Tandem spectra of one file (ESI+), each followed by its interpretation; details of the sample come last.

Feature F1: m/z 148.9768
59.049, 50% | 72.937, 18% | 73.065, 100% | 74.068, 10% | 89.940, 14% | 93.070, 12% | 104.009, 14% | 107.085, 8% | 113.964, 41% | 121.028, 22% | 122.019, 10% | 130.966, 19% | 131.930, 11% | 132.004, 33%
Precursor loses H2O to 130.966. No confident formula. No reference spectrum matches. Retention time: 37 s.

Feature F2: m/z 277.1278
111.008, 6% (C5H3O3+) | 115.039, 29% (C5H7O3+) | 129.018, 21% (C5H5O4+) | 133.050, 8% (C5H9O4+) | 157.049, 100% (C7H9O4+) | 179.880, 4% | 189.020, 22% | 190.023, 4% | 191.022, 5% | 195.912, 4% | 207.032, 9% | 213.922, 7% | 235.870, 16% | 253.881, 9%
[M+H]+ of C12H20O7; a weak lead is Triethyl citrate, CCOC(=O)CC(O)(CC(=O)OCC)C(=O)OCC or something close to it. Likely class: Carboxylic acids and derivatives. (p = 0.69). Retention time: 46 s.
Chance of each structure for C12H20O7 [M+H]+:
Triethyl citrate, CCOC(=O)CC(O)(CC(=O)OCC)C(=O)OCC (0.36)
triethyl 1-hydroxypropane-1,2,3-tricarboxylate, CCOC(=O)CC(C(=O)OCC)C(O)C(=O)OCC (0.03)
2,5-diethoxy-3-ethoxycarbonyl-5-oxopentanoic acid, CCOC(=O)CC(C(=O)OCC)C(OCC)C(=O)O (0.03)
other (0.58)

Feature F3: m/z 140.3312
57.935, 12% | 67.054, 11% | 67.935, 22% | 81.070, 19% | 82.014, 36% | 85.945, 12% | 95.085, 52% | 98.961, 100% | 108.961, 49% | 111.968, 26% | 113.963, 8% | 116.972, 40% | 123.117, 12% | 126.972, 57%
No confident formula. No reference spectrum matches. Retention time: 49 s.

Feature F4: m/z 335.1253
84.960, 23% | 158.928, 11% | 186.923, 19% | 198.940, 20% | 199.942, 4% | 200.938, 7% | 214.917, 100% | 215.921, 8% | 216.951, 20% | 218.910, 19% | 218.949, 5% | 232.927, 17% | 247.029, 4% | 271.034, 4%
The ion is C19H20NaO4+. Another ion of the same compound would help confirm this. Some main peaks are unassigned, so the spectrum may be mixed. Retention time: 61 s.

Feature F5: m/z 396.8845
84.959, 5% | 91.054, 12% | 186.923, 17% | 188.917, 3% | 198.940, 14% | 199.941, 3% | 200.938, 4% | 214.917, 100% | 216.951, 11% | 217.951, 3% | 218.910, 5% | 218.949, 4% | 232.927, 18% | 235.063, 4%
Reads as inorganic or metal-containing ion. (p = 0.80). Retention time: 63 s.

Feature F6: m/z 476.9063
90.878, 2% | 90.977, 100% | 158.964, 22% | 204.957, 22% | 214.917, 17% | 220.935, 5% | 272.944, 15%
Reads as inorganic or metal-containing ion. (p = 0.80). Retention time: 68 s.

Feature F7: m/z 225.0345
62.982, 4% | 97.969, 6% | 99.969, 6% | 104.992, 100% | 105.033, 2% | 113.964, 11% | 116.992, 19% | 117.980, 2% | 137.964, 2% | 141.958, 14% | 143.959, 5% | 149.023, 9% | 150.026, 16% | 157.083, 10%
Candidate ion formulas, none certain: C5H9N2O8+ (42% of fragment height). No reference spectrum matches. Retention time: 73 s.

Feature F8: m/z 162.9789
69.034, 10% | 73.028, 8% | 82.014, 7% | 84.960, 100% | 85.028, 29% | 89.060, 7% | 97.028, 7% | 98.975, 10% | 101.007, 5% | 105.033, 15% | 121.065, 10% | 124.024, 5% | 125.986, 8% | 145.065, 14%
No confident formula. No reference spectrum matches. Retention time: 73 s.

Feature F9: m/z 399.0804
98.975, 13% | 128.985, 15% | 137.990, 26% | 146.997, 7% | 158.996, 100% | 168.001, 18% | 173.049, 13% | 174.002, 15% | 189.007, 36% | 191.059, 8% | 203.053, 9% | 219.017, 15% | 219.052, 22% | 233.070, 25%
Precursor loses C6H12O6 to 219.017. No confident formula. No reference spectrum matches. Retention time: 74 s.

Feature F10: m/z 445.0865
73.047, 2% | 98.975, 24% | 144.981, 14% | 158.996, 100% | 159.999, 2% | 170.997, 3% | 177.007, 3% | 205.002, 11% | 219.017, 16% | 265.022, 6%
Candidate ion formulas, none certain: C11H27O14P2+ (95% of fragment height). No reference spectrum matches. Retention time: 76 s.

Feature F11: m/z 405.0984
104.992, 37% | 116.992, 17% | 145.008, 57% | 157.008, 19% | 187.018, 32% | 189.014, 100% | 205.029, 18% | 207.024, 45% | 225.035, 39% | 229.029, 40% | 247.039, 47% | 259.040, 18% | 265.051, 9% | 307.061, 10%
Precursor loses C6H10O4 to 259.040, C6H12O6 to 225.035. No confident formula. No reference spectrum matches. Retention time: 76 s.

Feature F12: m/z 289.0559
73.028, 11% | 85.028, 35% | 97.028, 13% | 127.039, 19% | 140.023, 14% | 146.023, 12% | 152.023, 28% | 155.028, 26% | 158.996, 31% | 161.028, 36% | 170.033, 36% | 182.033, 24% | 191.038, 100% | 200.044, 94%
By mass alone: 85.028 C4H5O2+, 73.028 C3H5O2+. No confident formula. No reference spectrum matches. Retention time: 80 s.

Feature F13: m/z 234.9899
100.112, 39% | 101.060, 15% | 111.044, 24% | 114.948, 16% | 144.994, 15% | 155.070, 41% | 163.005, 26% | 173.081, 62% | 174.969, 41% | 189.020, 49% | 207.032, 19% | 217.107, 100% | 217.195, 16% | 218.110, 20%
Precursor loses C2H4O2 to 174.969. No confident formula. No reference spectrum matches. Retention time: 80 s.

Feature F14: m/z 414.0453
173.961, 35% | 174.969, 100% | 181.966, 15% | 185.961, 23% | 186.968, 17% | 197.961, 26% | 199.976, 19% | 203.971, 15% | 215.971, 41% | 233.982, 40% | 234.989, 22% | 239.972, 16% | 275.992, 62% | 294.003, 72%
Reads as inorganic or metal-containing ion. (p = 0.80). Retention time: 83 s.

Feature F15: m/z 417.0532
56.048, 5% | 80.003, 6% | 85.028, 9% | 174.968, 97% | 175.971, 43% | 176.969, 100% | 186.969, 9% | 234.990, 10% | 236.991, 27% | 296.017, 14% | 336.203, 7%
Precursor loses C6H12O6 to 236.991. By mass alone: 85.028 C4H5O2+. No confident formula. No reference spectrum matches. Retention time: 86 s.

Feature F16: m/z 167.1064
81.070, 37% (C6H9+) | 93.070, 96% (C7H9+) | 96.961, 26% | 107.085, 100% (C8H11+) | 107.960, 24% | 109.029, 19% (C6H5O2+) | 109.065, 21% (C7H9O+) | 109.101, 32% (C8H13+) | 123.116, 47% (C9H15+) | 128.951, 71% | 133.101, 67% | 141.054, 39% | 151.040, 19% | 151.112, 20%
Likely formula C10H14O2 ([M+H]+, ion C10H15O2+). (p = 0.74). Retention time: 89 s.
Chance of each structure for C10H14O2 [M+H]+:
Nepetalactone, CC1=COC(=O)C2C(C)CCC12 (0.07)
Wine lactone, CC1=CC2OC(=O)C(C)C2CC1 (0.04)
other (0.89)

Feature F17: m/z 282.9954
85.028, 11% (C4H5O2+) | 98.975, 56% | 134.933, 7% | 134.945, 7% | 143.019, 11% | 144.981, 56% (C3H2N2O3P+) | 148.974, 42% (C2H2N2O4P+) | 158.997, 65% | 174.969, 33% | 175.972, 40% | 176.969, 100% (C3H2N2O5P+) | 188.970, 9% (C4H2N2O5P+) | 205.002, 7% (C5H6N2O5P+) | 278.091, 7%
Ion formula probably C6H8N2O9P+. A better scan would help confirm this. (p = 0.77). Retention time: 91 s.

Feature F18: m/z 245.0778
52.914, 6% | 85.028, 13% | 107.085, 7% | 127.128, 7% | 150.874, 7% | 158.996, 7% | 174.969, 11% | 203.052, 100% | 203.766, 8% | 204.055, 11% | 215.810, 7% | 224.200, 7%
Ion formula probably C9H13N2O6+. A better scan would help confirm this. Some main peaks are unassigned, so the spectrum may be mixed. Retention time: 93 s.

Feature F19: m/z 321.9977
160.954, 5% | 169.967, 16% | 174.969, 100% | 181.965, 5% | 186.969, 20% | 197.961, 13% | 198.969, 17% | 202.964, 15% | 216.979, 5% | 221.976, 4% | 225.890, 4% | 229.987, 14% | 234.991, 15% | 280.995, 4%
Candidate ion formulas, none certain: C8H8N3O9S+ (91% of fragment height). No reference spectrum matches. Retention time: 93 s.

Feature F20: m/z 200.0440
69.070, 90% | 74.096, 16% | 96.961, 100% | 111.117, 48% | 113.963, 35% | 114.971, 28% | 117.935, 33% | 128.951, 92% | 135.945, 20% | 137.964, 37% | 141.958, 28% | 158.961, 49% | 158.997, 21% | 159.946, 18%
No confident formula. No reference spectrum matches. Retention time: 94 s.

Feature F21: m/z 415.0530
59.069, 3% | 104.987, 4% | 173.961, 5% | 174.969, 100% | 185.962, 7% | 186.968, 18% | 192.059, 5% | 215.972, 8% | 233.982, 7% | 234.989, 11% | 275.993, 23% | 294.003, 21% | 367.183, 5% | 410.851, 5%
Reads as inorganic or metal-containing ion. (p = 0.80). Retention time: 95 s.

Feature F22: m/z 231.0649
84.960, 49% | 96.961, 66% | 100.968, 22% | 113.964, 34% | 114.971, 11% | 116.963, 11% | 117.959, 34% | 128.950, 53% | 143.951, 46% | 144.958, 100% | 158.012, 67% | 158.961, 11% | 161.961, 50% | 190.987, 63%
No confident formula. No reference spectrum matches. Retention time: 97 s.

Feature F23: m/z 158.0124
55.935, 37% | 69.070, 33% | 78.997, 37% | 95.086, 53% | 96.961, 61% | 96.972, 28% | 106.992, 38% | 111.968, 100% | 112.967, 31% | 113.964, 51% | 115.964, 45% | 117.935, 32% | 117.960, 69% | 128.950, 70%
Reads as inorganic or metal-containing ion. (p = 0.80). Retention time: 98 s.

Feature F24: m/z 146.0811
57.034, 5% (C3H5O+) | 74.060, 100% (C3H8NO+) | 82.065, 3% | 85.028, 3% | 96.961, 8% | 100.076, 23% (C5H10NO+) | 104.008, 4% | 105.954, 4% | 110.008, 3% | 110.975, 2% | 122.019, 3% | 124.015, 4% | 128.951, 10% | 146.081, 21% (precursor)
Likely formula C6H11NO3 ([M+H]+, ion C6H12NO3+). (p = 0.84). Retention time: 100 s.

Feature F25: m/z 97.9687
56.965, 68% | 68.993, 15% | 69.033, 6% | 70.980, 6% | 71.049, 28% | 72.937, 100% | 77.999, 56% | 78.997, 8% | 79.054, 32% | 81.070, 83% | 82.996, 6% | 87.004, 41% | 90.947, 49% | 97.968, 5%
No confident formula. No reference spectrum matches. Retention time: 107 s.

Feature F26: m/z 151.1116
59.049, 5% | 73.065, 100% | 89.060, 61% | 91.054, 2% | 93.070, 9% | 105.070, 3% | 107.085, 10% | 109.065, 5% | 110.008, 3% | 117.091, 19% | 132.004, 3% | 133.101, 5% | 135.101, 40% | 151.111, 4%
The ion is C10H15O+. Some main peaks are unassigned, so the spectrum may be mixed. Retention time: 107 s.

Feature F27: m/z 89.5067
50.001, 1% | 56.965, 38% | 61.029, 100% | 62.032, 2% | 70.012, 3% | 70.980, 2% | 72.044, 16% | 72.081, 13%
No confident formula. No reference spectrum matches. Retention time: 112 s.

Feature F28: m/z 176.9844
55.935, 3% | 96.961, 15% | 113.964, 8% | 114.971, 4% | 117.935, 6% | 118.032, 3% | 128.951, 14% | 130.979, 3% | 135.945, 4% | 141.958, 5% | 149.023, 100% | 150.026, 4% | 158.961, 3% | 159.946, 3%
Reads as inorganic or metal-containing ion. (p = 0.80). Retention time: 112 s.

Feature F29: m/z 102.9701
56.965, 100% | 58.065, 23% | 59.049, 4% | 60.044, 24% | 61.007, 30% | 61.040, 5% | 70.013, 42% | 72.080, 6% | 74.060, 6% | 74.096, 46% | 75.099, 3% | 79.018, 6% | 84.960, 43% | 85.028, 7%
Precursor loses H2O to 84.960, CH2O2 to 56.965. No confident formula. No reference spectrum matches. Retention time: 119 s.

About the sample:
The study covers: Aspergillaceae sp., Meruliaceae sp.
Acquired on: Q Exactive Plus
Material: unwetted wood shavings
Extract: 50/50 methanol/water
Study: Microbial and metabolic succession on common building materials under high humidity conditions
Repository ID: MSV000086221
